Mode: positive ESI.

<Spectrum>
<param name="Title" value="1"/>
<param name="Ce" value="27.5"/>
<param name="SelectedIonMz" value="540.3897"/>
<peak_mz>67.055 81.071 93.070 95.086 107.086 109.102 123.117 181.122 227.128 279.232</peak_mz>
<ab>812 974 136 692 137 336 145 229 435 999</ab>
<ion>"C5H7+" "C6H9+" "C7H9+" "C7H11+" "C8H11+" "C8H13+" "C9H15+" "C11H17O2+" "C12H19O4+" "C18H31O2+"</ion>
</Spectrum>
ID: Ion C30H54NO7+, likely [M+NH4]+ of C30H50O7; structure open.

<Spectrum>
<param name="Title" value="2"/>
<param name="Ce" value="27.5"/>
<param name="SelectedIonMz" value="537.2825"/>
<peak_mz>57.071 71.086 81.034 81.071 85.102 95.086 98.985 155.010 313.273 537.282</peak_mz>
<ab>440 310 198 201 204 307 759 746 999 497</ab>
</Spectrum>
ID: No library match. Ranked ion formulas (unconfirmed): C25H46O10P+ 0.29; C30H42NaO7+ 0.13. Low-mass fragments fit 95.086 C7H11+, 85.102 C6H13+, 81.071 C6H9+, 81.034 C5H5O+.

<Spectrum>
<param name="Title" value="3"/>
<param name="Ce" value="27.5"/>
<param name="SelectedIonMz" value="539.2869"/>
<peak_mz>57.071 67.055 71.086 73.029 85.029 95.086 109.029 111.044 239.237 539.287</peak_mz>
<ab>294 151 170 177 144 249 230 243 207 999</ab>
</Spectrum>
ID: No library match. No confident formula. Low-mass fragments fit 111.044 C6H7O2+, 109.029 C6H5O2+, 95.086 C7H11+, 85.029 C4H5O2+, 73.029 C3H5O2+, 71.086 C5H11+, 67.055 C5H7+.

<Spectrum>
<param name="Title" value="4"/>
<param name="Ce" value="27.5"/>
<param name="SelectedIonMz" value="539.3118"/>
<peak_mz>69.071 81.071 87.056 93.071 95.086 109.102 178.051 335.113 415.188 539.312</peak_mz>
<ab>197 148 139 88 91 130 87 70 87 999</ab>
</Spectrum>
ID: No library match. No confident formula. Low-mass fragments fit 109.102 C8H13+, 95.086 C7H11+, 93.071 C7H9+, 87.056 C3H7N2O+, 81.071 C6H9+.

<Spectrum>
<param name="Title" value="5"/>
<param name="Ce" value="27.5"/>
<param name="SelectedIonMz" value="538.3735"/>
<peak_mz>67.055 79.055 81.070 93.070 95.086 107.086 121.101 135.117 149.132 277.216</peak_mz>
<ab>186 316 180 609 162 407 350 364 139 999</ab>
<ion>"C5H7+" "C6H7+" "C6H9+" "C7H9+" "C7H11+" "C8H11+" "C9H13+" "C10H15+" "C11H17+" "C18H29O2+"</ion>
</Spectrum>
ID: Ion C30H52NO7+, likely [M+NH4]+ of C30H48O7; structure open.

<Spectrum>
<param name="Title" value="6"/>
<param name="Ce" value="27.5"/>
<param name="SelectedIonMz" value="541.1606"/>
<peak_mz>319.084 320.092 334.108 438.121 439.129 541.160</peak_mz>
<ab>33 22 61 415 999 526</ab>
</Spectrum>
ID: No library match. Ranked ion formulas (unconfirmed): C30H25N2O8+ 0.23.

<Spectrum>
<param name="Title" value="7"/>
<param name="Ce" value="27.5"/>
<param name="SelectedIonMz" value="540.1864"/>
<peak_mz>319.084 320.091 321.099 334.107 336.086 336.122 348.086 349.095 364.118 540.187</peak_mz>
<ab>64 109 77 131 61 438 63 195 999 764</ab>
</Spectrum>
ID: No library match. Ranked ion formulas (unconfirmed): C28H30NO10+ 0.86. If C28H30NO10+: assigned ions: 364.118 C21H18NO5+, 348.086 C20H14NO5+, 336.122 C20H18NO4+, 336.086 C19H14NO5+, 334.107 C20H16NO4+, 320.091 C19H14NO4+.

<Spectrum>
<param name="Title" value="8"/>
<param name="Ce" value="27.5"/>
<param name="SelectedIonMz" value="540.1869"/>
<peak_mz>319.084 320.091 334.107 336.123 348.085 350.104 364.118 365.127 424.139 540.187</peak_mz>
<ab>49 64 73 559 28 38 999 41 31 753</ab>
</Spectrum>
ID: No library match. Ranked ion formulas (unconfirmed): C28H30NO10+ 0.83; C29H34NO5S2+ 0.09. If C28H30NO10+: main product ions: 364.118 C21H18NO5+, 336.123 C20H18NO4+, 334.107 C20H16NO4+, 320.091 C19H14NO4+.

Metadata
Species named by the depositors: Coptis chinensis
Acquired on: Q Exactive
Dataset: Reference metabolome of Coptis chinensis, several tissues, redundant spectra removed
